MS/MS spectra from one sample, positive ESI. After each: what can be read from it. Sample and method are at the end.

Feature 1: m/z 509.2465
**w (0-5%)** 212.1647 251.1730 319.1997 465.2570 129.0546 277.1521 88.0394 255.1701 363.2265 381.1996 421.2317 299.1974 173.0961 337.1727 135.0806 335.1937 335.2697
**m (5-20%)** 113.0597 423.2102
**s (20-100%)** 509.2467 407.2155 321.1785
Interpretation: Ion C23H38N2NaO9+, likely [M+Na]+ of C23H38N2O9; structure open. Estimated probability 0.79. Eluted at 246 s.
Assigned peaks: 509.2467: precursor; 465.2570: C22H38N2NaO7+ (CO2 lost); 423.2102: C19H32N2NaO7+ (C4H6O2 lost); 407.2155: C19H32N2NaO6+; 381.1996: C17H30N2NaO6+; 321.1785: C15H26N2NaO4+; 319.1997: C16H28N2NaO3+; 277.1521: C13H22N2NaO3+; 255.1701: C13H23N2O3+; 251.1730: C12H24N2NaO2+; 212.1647: C12H22NO2+; 129.0546: C6H9O3+; 113.0597: C6H9O2+; 88.0394: C3H6NO2+

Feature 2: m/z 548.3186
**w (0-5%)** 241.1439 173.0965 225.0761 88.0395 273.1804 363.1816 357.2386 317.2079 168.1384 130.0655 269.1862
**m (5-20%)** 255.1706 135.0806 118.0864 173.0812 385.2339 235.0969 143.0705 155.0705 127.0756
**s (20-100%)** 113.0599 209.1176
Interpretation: Candidate ion formulas, none certain: C25H46N3O10+ (97% of fragment height); C26H50N3O5S2+ (100% of fragment height). Under C25H46N3O10+: fragment formulas: 385.2339 C19H33N2O6+, 255.1706 C13H23N2O3+, 241.1439 C13H21O4+, 235.0969 C13H15O4+, 209.1176 C12H17O3+, 173.0965 C12H13O+, 173.0812 C8H13O4+, 155.0705 C8H11O3+, 143.0705 C7H11O3+, 135.0806 C9H11O+, 127.0756 C7H11O2+, 118.0864 C5H12NO2+, 113.0599 C6H9O2+. Eluted at 247 s.

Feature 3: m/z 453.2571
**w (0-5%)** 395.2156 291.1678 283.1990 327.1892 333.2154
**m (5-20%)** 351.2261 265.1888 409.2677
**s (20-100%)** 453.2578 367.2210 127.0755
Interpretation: Losses from the precursor: CO2 to 409.2677. Low-mass fragments fit 127.0755 C7H11O2+. Eluted at 248 s.

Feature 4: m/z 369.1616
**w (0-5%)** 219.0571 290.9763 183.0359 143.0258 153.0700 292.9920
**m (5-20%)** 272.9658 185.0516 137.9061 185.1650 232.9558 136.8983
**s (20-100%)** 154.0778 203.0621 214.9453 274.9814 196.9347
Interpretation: Ion C22H26O3P+, likely [M+H]+ of C22H25O3P; structure open. A better scan would help confirm this. Estimated probability 0.80. Eluted at 250 s.
Assigned peaks: 154.0778: C12H10+•

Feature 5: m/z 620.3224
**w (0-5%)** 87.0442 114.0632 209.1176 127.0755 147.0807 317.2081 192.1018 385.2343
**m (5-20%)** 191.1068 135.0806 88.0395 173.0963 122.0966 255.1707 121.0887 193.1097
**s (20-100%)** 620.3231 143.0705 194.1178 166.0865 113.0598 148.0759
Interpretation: Ion formula probably C36H46NO8+. Estimated probability 0.88. Eluted at 251 s.
Assigned peaks: 620.3231: precursor; 209.1176: C12H17O3+; 194.1178: C11H16NO2+; 191.1068: C12H15O2+; 173.0963: C12H13O+; 166.0865: C9H12NO2+; 148.0759: C9H10NO+; 143.0705: C7H11O3+; 135.0806: C9H11O+; 122.0966: C8H12N+; 113.0598: C6H9O2+; 88.0395: C3H6NO2+; 87.0442: C4H7O2+

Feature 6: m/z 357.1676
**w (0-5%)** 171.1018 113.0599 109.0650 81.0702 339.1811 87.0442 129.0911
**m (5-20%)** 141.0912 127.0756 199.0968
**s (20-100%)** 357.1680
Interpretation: Ion formula probably C19H26NaO5+. Another ion of the same compound would help confirm this. Estimated probability 0.65. Eluted at 253 s.
Assigned peaks: 357.1680: precursor; 199.0968: C10H15O4+; 171.1018: C9H15O3+; 141.0912: C8H13O2+; 127.0756: C7H11O2+; 113.0599: C6H9O2+; 109.0650: C7H9O+; 87.0442: C4H7O2+; 81.0702: C6H9+

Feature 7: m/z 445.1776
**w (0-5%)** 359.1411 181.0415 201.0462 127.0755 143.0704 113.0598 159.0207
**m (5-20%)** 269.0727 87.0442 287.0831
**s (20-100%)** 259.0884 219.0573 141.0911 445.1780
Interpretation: Low-mass fragments fit 141.0911 C8H13O2+, 87.0442 C4H7O2+. Candidate ion formulas, none certain: C24H30O6P+ (95% of fragment height). Eluted at 253 s.

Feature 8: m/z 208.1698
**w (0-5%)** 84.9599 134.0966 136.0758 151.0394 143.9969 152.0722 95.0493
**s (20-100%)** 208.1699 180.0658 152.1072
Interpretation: Ion formula probably C13H22NO+. Eluted at 254 s.

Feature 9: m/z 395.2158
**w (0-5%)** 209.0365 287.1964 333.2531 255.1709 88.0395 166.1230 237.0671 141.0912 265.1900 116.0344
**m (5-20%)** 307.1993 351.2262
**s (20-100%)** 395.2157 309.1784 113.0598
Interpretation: Ion formula probably C18H32N2NaO6+. Estimated probability 0.61. Eluted at 256 s.
Assigned peaks: 395.2157: precursor; 351.2262: C17H32N2NaO4+ (CO2 lost); 309.1784: C14H26N2NaO4+ (C4H6O2 lost); 307.1993: C15H28N2NaO3+ (C3H4O3 lost); 287.1964: C14H27N2O4+; 113.0598: C6H9O2+

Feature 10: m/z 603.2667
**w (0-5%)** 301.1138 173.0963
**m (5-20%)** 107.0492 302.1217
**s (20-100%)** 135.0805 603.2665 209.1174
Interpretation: Candidate ion formulas, none certain: C28H43O14+ (100% of fragment height). Eluted at 257 s.

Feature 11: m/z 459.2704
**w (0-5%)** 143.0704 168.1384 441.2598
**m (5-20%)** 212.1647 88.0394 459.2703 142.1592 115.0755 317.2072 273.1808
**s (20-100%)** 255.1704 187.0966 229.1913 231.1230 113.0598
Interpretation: Ion C22H39N2O8+, likely [M+H]+ of C22H38N2O8; structure open. Estimated probability 0.81. Eluted at 258 s.
Assigned peaks: 459.2703: precursor; 317.2072: C15H29N2O5+; 273.1808: C13H25N2O4+; 255.1704: C13H23N2O3+; 231.1230: C11H19O5+; 229.1913: C12H25N2O2+; 212.1647: C12H22NO2+; 187.0966: C9H15O4+; 142.1592: C9H20N+; 115.0755: C6H11O2+; 113.0598: C6H9O2+; 88.0394: C3H6NO2+

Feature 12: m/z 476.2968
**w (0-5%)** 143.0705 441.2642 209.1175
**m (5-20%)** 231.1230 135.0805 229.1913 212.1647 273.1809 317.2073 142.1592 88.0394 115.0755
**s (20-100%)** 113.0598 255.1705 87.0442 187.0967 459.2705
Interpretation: Ion formula probably C22H42N3O8+. Another ion of the same compound would help confirm this. Estimated probability 0.77. Eluted at 259 s.
Assigned peaks: 459.2705: C22H39N2O8+ (NH3 lost); 317.2073: C15H29N2O5+; 273.1809: C13H25N2O4+; 255.1705: C13H23N2O3+; 231.1230: C11H19O5+; 229.1913: C12H25N2O2+; 212.1647: C12H22NO2+; 187.0967: C9H15O4+; 143.0705: C7H11O3+; 142.1592: C9H20N+; 135.0805: C9H11O+; 115.0755: C6H11O2+; 113.0598: C6H9O2+; 88.0394: C3H6NO2+; 87.0442: C4H7O2+

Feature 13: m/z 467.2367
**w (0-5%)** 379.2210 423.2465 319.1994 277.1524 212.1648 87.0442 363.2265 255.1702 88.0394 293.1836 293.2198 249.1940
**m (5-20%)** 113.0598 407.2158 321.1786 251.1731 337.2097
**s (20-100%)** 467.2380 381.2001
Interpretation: Ion C21H36N2NaO8+, likely [M+Na]+ of C21H36N2O8; structure open. Estimated probability 0.84. Eluted at 260 s.
Assigned peaks: 467.2380: precursor; 423.2465: C20H36N2NaO6+ (CO2 lost); 407.2158: C19H32N2NaO6+ (C2H4O2 lost); 381.2001: C17H30N2NaO6+ (C4H6O2 lost); 337.2097: C16H30N2NaO4+; 321.1786: C15H26N2NaO4+; 319.1994: C16H28N2NaO3+; 277.1524: C13H22N2NaO3+; 251.1731: C12H24N2NaO2+; 113.0598: C6H9O2+

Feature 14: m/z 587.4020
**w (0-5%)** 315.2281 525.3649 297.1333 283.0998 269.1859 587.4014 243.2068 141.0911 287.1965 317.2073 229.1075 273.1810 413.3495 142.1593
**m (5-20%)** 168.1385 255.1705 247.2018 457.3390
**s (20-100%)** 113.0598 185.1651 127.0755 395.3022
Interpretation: Ion C29H55N4O8+, likely [M+H]+ of C29H54N4O8; structure open. Class: Carboxylic acids and derivatives. Estimated probability 0.86. Eluted at 263 s.
Assigned peaks: 587.4014: precursor; 525.3649: C27H49N4O6+ (C2H6O2 lost); 457.3390: C23H45N4O5+; 315.2281: C16H31N2O4+; 255.1705: C13H23N2O3+; 247.2018: C12H27N2O3+; 185.1651: C10H21N2O+; 168.1385: C10H18NO+; 127.0755: C7H11O2+; 113.0598: C6H9O2+

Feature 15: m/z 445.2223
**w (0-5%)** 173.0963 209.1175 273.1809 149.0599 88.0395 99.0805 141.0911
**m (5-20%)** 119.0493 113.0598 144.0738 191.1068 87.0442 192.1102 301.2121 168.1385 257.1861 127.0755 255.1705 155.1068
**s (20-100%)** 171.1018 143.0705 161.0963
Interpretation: Ion C25H33O7+, likely [M+H]+ of C25H32O7; structure open. Estimated probability 0.77. Eluted at 265 s.
Assigned peaks: 209.1175: C12H17O3+; 191.1068: C12H15O2+; 173.0963: C12H13O+; 171.1018: C9H15O3+; 161.0963: C11H13O+; 155.1068: C9H15O2+; 143.0705: C7H11O3+; 127.0755: C7H11O2+; 119.0493: C8H7O+; 113.0598: C6H9O2+; 87.0442: C4H7O2+

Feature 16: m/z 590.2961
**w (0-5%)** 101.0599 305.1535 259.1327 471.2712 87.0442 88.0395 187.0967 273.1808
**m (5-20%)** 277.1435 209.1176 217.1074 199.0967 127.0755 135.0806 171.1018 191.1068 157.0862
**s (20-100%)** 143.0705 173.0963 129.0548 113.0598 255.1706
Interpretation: Candidate ion formulas, none certain: C31H44NO10+ (91% of fragment height). Top candidate: [M+NH4]+ of C31H40O10. Under C31H44NO10+: fragments: 305.1535 C21H21O2+, 277.1435 C16H21O4+, 259.1327 C16H19O3+, 217.1074 C10H17O5+, 209.1176 C12H17O3+, 199.0967 C10H15O4+, 191.1068 C12H15O2+, 173.0963 C12H13O+, 171.1018 C9H15O3+, 157.0862 C8H13O3+, 143.0705 C7H11O3+, 135.0806 C9H11O+, 129.0548 C6H9O3+, 127.0755 C7H11O2+, 113.0598 C6H9O2+, 101.0599 C5H9O2+, 87.0442 C4H7O2+. Eluted at 266 s.

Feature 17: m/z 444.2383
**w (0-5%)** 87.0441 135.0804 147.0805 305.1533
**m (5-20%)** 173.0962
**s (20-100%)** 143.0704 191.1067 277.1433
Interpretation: [M+NH4]+ of C25H30O6, probably C=C(C)C(=O)OCC(O)COc1ccc(C(C)(C)c2ccc(OCC3CO3)cc2)cc1. Class: Benzene and substituted derivatives. Estimated probability 0.73. Eluted at 267 s.
Assigned peaks: 277.1433: C16H21O4+ (piece *C(C)(C)c1ccc(OCC(O)COC(=O)C(=C)C)cc1); 191.1067: C12H15O2+ (piece *C(C)(C)c1ccc(OCC2CO2)cc1); 173.0962: C12H13O+; 143.0704: C7H11O3+ (piece *CC(O)COC(=O)C(=C)C)
Possible structures for C25H30O6 [M+NH4]+ (probability): C=C(C)C(=O)OCC(O)COc1ccc(C(C)(C)c2ccc(OCC3CO3)cc2)cc1 73%; other 27%

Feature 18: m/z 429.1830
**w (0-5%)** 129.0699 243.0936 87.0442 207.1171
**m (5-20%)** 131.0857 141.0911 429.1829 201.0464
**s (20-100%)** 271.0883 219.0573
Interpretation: Low-mass fragments fit 141.0911 C8H13O2+, 131.0857 C10H11+. Candidate ion formulas, none certain: C24H30O5P+ (100% of fragment height). Eluted at 269 s.

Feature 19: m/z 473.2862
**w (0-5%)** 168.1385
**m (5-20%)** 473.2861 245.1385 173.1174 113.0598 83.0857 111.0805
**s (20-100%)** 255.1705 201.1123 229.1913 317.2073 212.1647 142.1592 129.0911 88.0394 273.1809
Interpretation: Ion formula probably C23H41N2O8+. Estimated probability 0.51. Eluted at 269 s.
Assigned peaks: 473.2861: precursor; 317.2073: C15H29N2O5+; 273.1809: C13H25N2O4+; 255.1705: C13H23N2O3+; 245.1385: C12H21O5+; 229.1913: C12H25N2O2+; 212.1647: C12H22NO2+; 201.1123: C10H17O4+; 173.1174: C9H17O3+; 142.1592: C9H20N+; 129.0911: C7H13O2+; 113.0598: C6H9O2+; 111.0805: C7H11O+; 88.0394: C3H6NO2+; 83.0857: C6H11+

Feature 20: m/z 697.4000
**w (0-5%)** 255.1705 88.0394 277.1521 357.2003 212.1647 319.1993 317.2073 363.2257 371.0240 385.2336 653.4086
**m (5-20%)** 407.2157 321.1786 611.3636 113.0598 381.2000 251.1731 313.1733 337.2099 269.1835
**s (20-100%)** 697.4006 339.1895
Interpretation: Ion formula probably C32H58N4NaO11+. Estimated probability 0.53. Eluted at 269 s.
Assigned peaks: 697.4006: precursor; 255.1705: C13H23N2O3+; 251.1731: C12H24N2NaO2+; 212.1647: C12H22NO2+; 113.0598: C6H9O2+; 88.0394: C3H6NO2+

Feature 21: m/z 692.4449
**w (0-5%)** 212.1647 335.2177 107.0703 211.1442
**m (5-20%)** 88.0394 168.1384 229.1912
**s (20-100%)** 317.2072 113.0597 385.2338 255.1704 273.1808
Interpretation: Ion C32H62N5O11+, likely [M+NH4]+ of C32H58N4O11; structure open. Class: Carboxylic acids and derivatives. Estimated probability 0.84. Eluted at 269 s.
Assigned peaks: 385.2338: C19H33N2O6+; 335.2177: C15H31N2O6+; 317.2072: C15H29N2O5+; 273.1808: C13H25N2O4+; 255.1704: C13H23N2O3+; 229.1912: C12H25N2O2+; 212.1647: C12H22NO2+; 168.1384: C10H18NO+; 113.0597: C6H9O2+; 88.0394: C3H6NO2+

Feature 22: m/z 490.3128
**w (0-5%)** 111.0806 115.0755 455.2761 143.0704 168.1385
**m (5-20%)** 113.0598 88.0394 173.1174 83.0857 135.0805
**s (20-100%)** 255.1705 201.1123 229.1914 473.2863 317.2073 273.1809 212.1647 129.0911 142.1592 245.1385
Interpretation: Ion C23H44N3O8+, likely [M+NH4]+ of C23H40N2O8; structure open. Class: Carboxylic acids and derivatives. Estimated probability 0.81. Eluted at 269 s.
Assigned peaks: 473.2863: C23H41N2O8+ (NH3 lost); 317.2073: C15H29N2O5+; 273.1809: C13H25N2O4+; 255.1705: C13H23N2O3+; 245.1385: C12H21O5+; 229.1914: C12H25N2O2+; 212.1647: C12H22NO2+; 201.1123: C10H17O4+; 173.1174: C9H17O3+; 142.1592: C9H20N+; 135.0805: C9H11O+; 129.0911: C7H13O2+; 115.0755: C6H11O2+; 113.0598: C6H9O2+; 111.0806: C7H11O+; 88.0394: C3H6NO2+; 83.0857: C6H11+

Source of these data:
Species: Homo sapiens
Acquired on: Q Exactive
Study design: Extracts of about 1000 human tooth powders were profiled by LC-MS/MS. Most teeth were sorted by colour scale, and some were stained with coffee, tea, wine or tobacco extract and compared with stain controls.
Run details: clinical group: no disease reported; method: C18 reverse phase, ESI positive, Q Exactive; material: tooth powder; extract: methanol-water (1:1)
Title: phase2 1000 teeth
Keywords: Teeth, Stains
